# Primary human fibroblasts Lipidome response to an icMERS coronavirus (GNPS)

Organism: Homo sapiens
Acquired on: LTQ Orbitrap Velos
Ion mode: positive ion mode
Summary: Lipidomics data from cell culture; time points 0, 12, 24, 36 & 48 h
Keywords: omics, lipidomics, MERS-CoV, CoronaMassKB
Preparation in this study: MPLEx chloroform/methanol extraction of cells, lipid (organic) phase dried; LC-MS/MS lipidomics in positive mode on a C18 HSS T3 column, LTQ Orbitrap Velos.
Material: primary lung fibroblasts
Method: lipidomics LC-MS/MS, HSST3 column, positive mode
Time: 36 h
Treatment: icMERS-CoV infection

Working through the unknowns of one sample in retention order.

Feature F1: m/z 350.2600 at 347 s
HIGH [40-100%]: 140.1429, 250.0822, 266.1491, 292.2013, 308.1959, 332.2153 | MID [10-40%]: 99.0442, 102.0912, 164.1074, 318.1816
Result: Fragments with one fitting formula: 140.1429 C9H18N+.

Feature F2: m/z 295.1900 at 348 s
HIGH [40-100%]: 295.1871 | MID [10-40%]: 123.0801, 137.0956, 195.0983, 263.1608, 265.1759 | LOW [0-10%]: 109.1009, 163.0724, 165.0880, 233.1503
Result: Ion C17H27O4+, likely [M+H]+ of C17H26O4; structure open.
Assigned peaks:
- 295.1871 = C17H27O4+ precursor
- 137.0956 = C9H13O+
- 123.0801 = C8H11O+
- 109.1009 = C8H13+

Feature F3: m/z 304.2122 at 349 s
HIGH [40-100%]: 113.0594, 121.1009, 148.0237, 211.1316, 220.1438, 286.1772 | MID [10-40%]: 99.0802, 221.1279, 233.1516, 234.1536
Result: Candidate ion formulas, none certain: C15H30NO5+ (score 0.19, explains 73%).

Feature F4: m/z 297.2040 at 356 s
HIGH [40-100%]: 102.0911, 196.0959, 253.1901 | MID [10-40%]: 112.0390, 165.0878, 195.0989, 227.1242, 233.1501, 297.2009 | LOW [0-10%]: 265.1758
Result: No annotation.

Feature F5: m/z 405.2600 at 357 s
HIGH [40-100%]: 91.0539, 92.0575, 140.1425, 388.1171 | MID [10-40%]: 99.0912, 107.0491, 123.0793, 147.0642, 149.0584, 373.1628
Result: Fragments with one fitting formula: 140.1425 C9H18N+, 99.0912 C5H11N2+, 91.0539 C7H7+. Possible markers: 91.0539 (benzyl or tropylium).

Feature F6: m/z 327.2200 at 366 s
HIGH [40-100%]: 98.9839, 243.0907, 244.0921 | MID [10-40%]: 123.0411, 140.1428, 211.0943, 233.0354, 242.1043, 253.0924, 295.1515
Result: Fragments with one fitting formula: 140.1428 C9H18N+.

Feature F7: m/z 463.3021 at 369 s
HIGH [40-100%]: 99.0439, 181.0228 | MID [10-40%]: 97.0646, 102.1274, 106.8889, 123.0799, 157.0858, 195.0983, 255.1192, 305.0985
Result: Fragments with one fitting formula: 102.1274 C6H16N+.

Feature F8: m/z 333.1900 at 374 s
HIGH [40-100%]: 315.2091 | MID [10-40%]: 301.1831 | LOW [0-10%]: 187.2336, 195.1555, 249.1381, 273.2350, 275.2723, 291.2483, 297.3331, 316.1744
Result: The ion is C17H25N4O3+. A better scan would help confirm this. Much of the strong signal is not assigned to this ion.

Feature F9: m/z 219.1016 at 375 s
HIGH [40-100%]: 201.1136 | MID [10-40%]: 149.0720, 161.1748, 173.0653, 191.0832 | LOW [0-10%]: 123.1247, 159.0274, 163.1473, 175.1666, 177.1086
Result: The ion is C13H15O3+. A better scan would help confirm this. Much of the strong signal is not assigned to this ion.

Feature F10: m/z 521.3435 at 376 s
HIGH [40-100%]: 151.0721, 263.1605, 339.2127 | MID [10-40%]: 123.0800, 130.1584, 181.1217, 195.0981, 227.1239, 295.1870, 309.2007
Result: Fragments with one fitting formula: 130.1584 C8H20N+.

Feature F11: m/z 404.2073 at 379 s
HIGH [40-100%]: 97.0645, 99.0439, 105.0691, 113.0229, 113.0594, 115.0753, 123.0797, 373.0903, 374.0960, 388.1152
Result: Ion formula probably C22H30NO6+. A better scan would help confirm this.
Assigned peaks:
- 123.0797 = C8H11O+
- 115.0753 = C6H11O2+
- 113.0594 = C6H9O2+
- 113.0229 = C5H5O3+
- 105.0691 = C8H9+
- 99.0439 = C5H7O2+
- 97.0645 = C6H9O+

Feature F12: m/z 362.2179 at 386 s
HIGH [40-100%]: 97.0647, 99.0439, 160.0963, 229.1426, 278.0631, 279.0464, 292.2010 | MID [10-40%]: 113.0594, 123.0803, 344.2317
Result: The ion is C17H32NO7+. A better scan would help confirm this.
Assigned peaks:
- 229.1426 = C12H21O4+
- 160.0963 = C7H14NO3+
- 123.0803 = C8H11O+
- 113.0594 = C6H9O2+
- 99.0439 = C5H7O2+
- 97.0647 = C6H9O+

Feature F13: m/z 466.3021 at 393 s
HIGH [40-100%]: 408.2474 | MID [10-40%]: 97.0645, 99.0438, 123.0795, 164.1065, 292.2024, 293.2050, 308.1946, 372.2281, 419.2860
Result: Not annotated.

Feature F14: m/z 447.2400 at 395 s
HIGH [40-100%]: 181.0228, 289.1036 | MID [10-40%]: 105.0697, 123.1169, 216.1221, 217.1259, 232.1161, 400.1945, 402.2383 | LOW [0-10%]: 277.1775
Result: Fragments with one fitting formula: 123.1169 C9H15+, 105.0697 C8H9+.

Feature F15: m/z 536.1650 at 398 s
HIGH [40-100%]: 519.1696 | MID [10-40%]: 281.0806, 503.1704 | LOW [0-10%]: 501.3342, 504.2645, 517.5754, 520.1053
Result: Reads as siloxane background ion. A better scan would help confirm this.

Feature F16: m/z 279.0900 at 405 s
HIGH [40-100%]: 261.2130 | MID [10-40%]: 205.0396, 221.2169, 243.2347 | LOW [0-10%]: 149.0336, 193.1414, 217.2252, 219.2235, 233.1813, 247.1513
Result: Ion formula probably C18H16OP+. A better scan would help confirm this.

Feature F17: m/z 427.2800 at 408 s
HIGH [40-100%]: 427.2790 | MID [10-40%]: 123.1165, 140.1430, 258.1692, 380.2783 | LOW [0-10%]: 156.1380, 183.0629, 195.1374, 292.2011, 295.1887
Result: Fragments with one fitting formula: 140.1430 C9H18N+, 123.1165 C9H15+. Candidate ion formulas, none certain: C22H39N2O6+ (score 0.24, explains 93%).

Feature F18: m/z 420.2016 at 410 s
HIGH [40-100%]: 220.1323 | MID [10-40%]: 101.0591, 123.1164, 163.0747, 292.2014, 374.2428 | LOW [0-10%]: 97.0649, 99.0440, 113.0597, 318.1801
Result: Fragments with one fitting formula: 123.1164 C9H15+. Candidate ion formulas, none certain: C22H30NO7+ (score 0.29, explains 74%).

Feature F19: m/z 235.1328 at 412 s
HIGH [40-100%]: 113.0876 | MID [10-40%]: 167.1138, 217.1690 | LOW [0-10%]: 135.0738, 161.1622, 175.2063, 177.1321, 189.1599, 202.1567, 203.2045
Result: Ion formula probably C14H19O3+. A better scan would help confirm this. Much of the strong signal is not assigned to this ion.

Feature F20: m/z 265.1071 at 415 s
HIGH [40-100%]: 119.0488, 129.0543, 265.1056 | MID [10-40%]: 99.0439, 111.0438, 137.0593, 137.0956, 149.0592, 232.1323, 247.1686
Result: Ion formula probably C14H17O5+.
Assigned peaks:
- 265.1056 = C14H17O5+ precursor
- 149.0592 = C9H9O2+
- 137.0956 = C9H13O+
- 137.0593 = C8H9O2+
- 129.0543 = C6H9O3+
- 119.0488 = C8H7O+
- 111.0438 = C6H7O2+
- 99.0439 = C5H7O2+
Possible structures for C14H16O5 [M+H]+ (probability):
- Cc1ccc(C(=O)OC2COC3C(O)COC23)cc1: 0.23
- Cc1ccccc1C(=O)OC1COC2C(O)COC12 (in silico): 0.03
- not listed: 0.74

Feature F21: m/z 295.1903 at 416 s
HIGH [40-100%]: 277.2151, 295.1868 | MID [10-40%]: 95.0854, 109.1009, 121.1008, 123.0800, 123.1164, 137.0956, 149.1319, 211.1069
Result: The ion is C17H27O4+.
Assigned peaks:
- 295.1868 = C17H27O4+ precursor
- 149.1319 = C11H17+
- 137.0956 = C9H13O+
- 123.1164 = C9H15+
- 123.0800 = C8H11O+
- 121.1008 = C9H13+
- 109.1009 = C8H13+
- 95.0854 = C7H11+

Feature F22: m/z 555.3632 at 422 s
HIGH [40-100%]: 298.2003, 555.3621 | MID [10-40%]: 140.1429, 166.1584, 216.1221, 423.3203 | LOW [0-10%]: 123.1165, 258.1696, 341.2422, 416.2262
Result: Ion C29H51N2O8+, likely [M+H]+ of C29H50N2O8; structure open. A better scan would help confirm this.
Assigned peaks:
- 555.3621 = C29H51N2O8+ precursor
- 423.3203 = C24H43N2O4+
- 416.2262 = C20H34NO8+
- 341.2422 = C18H33N2O4+
- 298.2003 = C16H28NO4+
- 216.1221 = C10H18NO4+
- 166.1584 = C11H20N+
- 140.1429 = C9H18N+
- 123.1165 = C9H15+

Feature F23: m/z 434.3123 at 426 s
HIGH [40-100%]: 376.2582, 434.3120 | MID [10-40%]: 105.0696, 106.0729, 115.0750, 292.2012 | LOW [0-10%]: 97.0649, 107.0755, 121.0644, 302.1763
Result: Fragments with one fitting formula: 105.0696 C8H9+.

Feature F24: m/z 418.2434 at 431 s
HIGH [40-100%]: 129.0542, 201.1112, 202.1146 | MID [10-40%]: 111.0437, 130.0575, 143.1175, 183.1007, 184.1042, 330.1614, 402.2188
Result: The ion is C20H36NO8+. Much of the strong signal is not assigned to this ion.

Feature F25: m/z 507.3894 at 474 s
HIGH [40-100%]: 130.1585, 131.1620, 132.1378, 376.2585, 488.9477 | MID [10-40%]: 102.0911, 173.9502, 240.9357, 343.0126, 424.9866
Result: Fragments with one fitting formula: 132.1378 C7H18NO+, 130.1585 C8H20N+.

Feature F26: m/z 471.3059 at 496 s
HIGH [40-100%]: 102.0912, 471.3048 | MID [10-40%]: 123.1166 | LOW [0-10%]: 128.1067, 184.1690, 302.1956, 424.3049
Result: Ion C24H43N2O7+, likely [M+H]+ of C24H42N2O7; structure open.
Assigned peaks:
- 471.3048 = C24H43N2O7+ precursor
- 302.1956 = C15H28NO5+
- 184.1690 = C11H22NO+
- 128.1067 = C7H14NO+
- 123.1166 = C9H15+
- 102.0912 = C5H12NO+

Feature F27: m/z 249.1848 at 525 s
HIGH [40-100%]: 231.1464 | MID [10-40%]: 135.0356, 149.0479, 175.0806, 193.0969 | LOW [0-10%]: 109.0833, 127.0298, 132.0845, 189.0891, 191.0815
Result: Ion formula probably C16H25O2+. A better scan would help confirm this. Much of the strong signal is not assigned to this ion.

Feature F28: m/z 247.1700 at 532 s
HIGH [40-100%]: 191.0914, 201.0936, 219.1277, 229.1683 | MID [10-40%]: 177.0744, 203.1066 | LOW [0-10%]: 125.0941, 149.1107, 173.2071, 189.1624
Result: The ion is C16H23O2+. A better scan would help confirm this. Much of the strong signal is not assigned to this ion.

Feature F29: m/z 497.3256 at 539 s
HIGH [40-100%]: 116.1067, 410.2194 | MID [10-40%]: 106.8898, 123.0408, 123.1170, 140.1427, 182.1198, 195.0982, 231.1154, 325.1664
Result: Fragments with one fitting formula: 140.1427 C9H18N+, 123.1170 C9H15+.

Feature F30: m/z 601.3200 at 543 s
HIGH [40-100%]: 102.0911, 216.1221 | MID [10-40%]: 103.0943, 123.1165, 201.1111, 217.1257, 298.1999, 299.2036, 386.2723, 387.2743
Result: Ion formula probably C30H49O12+. A better scan would help confirm this.

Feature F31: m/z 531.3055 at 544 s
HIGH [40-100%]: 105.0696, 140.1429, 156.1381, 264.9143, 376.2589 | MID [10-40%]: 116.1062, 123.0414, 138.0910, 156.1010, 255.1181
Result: Fragments with one fitting formula: 140.1429 C9H18N+, 105.0696 C8H9+.

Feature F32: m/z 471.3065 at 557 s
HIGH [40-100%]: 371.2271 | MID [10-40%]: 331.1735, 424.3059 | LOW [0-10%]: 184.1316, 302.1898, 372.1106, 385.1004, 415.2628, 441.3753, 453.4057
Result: Ion formula probably C24H43N2O7+. A better scan would help confirm this.
Assigned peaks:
- 331.1735 = C16H27O7+

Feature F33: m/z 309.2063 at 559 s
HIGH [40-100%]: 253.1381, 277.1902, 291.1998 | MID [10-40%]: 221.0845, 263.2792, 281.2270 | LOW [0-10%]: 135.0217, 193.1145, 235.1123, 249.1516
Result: The ion is C18H29O4+. A better scan would help confirm this. Much of the strong signal is not assigned to this ion.

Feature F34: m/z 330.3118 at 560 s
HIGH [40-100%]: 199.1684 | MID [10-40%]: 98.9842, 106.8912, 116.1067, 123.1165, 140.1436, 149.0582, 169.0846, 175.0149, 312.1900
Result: Fragments with one fitting formula: 140.1436 C9H18N+, 123.1165 C9H15+.
